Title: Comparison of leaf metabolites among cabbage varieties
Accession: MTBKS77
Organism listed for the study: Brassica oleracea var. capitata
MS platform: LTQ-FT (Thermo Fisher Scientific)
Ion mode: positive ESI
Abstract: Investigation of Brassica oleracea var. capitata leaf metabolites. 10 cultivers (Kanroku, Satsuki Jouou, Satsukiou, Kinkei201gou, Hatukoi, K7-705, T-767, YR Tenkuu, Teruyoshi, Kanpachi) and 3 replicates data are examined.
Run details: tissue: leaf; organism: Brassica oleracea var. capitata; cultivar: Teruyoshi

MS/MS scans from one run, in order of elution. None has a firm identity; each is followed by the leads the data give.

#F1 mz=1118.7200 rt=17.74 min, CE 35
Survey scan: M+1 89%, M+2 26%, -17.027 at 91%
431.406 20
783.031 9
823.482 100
Tentative composition C60H96N9O11+. Another ion of the same compound would help confirm this.

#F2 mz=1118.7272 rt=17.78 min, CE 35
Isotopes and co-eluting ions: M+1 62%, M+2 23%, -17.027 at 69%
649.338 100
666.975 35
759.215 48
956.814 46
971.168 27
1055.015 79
Tentative composition C60H96N9O11+. Another ion of the same compound would help confirm this. Some main peaks are unassigned, so the spectrum may be mixed.

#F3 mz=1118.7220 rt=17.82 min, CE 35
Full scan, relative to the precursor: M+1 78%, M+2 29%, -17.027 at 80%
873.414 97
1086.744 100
Tentative composition C60H96N9O11+. Another ion of the same compound would help confirm this. Some main peaks are unassigned, so the spectrum may be mixed.

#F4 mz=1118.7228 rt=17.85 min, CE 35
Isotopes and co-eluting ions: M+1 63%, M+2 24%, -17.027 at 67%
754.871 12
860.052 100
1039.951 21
Tentative composition C60H96N9O11+. Another ion of the same compound would help confirm this. Some main peaks are unassigned, so the spectrum may be mixed.

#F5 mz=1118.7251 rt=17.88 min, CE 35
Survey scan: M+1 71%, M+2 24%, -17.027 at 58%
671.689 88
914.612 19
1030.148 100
Tentative composition C60H96N9O11+. Another ion of the same compound would help confirm this.

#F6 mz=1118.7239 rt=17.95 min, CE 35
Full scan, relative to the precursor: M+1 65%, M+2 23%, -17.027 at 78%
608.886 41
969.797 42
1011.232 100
Tentative composition C60H96N9O11+. Another ion of the same compound would help confirm this. Some main peaks are unassigned, so the spectrum may be mixed.

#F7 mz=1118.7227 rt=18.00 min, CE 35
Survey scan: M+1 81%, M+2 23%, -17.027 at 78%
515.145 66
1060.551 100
Tentative composition C60H96N9O11+. Another ion of the same compound would help confirm this. Some main peaks are unassigned, so the spectrum may be mixed.

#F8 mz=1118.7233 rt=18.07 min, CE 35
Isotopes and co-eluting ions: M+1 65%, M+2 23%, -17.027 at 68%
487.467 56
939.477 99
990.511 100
Tentative composition C60H96N9O11+. Another ion of the same compound would help confirm this. Some main peaks are unassigned, so the spectrum may be mixed.

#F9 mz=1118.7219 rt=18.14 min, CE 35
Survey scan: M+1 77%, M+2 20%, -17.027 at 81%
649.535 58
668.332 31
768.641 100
Tentative composition C60H96N9O11+. Another ion of the same compound would help confirm this.

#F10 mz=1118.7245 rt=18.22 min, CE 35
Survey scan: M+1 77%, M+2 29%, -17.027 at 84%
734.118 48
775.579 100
Tentative composition C60H96N9O11+. Another ion of the same compound would help confirm this.

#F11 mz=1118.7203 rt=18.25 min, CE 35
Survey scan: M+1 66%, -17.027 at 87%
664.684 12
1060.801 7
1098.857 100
Tentative composition C60H96N9O11+. Another ion of the same compound would help confirm this. Some main peaks are unassigned, so the spectrum may be mixed.

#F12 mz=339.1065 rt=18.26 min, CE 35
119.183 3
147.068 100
Reads as siloxane background ion. This scan alone may not settle the call.

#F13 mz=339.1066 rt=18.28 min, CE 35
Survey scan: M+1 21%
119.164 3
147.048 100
Reads as siloxane background ion. This scan alone may not settle the call.

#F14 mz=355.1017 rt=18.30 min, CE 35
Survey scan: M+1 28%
145.112 5
163.055 100 C13H7+
Likely Chlorogenic Acid, O=C(C=Cc1ccc(O)c(O)c1)OC1CC(O)(C(=O)O)CC(O)C1O or a close isomer (C16H18O9, [M+H]+). This scan alone may not settle the call.
Possible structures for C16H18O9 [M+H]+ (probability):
  Chlorogenic Acid, O=C(C=Cc1ccc(O)c(O)c1)OC1CC(O)(C(=O)O)CC(O)C1O, p=43%
  Cryptochlorogenic acid, O=C(C=Cc1ccc(O)c(O)c1)OC1C(O)CC(O)(C(=O)O)CC1O, p=10%
  1-Caffeoylquinic acid, O=C(C=Cc1ccc(O)c(O)c1)OC1(C(=O)O)CC(O)C(O)C(O)C1, p=8%
  O=C(C=Cc1ccc(O)c(O)c1)OC1CC(O)C(C(=O)O)C(O)C1O, p=3%
  O=C(C=Cc1ccc(O)c(O)c1)OC(=O)C1(O)CC(O)C(O)C(O)C1, p=3%
  something else, p=33%

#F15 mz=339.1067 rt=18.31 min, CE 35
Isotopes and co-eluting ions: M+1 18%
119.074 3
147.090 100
Reads as siloxane background ion. This scan alone may not settle the call.

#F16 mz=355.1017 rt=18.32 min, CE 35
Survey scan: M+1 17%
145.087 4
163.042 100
Ion formula C16H19O9+; adduct and structure open. This scan alone may not settle the call. Some main peaks are unassigned, so the spectrum may be mixed.
